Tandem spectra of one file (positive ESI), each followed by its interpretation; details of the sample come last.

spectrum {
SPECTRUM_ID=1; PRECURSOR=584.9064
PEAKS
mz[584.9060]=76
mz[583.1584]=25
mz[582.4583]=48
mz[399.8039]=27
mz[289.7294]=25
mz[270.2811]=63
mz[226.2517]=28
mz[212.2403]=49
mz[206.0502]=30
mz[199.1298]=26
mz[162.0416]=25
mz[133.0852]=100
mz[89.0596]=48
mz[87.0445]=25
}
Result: Low-mass fragments fit 89.0596 C4H9O2+, 87.0445 C4H7O2+. Observed at 300 s.

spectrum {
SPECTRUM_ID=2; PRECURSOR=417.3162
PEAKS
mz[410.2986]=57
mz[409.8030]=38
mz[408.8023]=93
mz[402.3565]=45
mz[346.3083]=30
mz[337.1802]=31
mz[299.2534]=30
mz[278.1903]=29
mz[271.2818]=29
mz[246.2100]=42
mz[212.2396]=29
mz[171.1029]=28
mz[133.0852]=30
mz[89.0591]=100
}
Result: Low-mass fragments fit 89.0591 C4H9O2+. Observed at 297 s.

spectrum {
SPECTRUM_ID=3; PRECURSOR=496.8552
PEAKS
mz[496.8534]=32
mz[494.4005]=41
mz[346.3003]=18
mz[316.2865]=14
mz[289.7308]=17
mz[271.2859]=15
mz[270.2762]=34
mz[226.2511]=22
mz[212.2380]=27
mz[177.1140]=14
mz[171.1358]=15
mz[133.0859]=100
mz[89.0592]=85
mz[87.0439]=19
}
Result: Low-mass fragments fit 89.0592 C4H9O2+, 87.0439 C4H7O2+. Observed at 299 s.

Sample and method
Source: Homo sapiens
MS platform: maXis
Study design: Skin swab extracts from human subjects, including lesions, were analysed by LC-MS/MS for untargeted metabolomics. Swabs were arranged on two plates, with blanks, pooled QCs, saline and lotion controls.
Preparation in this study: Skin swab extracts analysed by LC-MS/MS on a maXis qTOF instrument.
Material: skin swab extract
Title: skin swabs
Tags: skin swabs, lesions
Repository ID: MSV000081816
